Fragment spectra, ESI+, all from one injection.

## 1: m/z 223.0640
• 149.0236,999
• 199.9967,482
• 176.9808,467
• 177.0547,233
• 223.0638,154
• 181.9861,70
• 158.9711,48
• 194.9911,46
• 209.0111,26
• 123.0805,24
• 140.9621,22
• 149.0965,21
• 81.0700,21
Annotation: Likely inorganic or metal-containing ion. A better scan would help confirm this. RT 388 s.

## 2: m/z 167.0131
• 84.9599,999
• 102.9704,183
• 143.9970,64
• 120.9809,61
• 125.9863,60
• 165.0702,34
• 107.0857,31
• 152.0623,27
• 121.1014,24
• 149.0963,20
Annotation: Likely inorganic or metal-containing ion. RT 385 s.

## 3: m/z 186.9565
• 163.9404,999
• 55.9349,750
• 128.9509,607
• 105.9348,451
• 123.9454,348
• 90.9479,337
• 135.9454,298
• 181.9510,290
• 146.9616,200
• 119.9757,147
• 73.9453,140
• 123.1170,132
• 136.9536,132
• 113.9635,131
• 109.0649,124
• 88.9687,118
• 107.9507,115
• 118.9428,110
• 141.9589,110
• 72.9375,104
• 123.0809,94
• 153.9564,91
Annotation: Likely inorganic or metal-containing ion. RT 388 s.

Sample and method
Sample origin: Mus musculus
MS platform: Q Exactive
Study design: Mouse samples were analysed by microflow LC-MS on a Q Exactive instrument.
Preparation in this study: Microflow LC on a Q Exactive.
This injection: method: microflow LC, Q Exactive
Study: 07192021 samples QE data
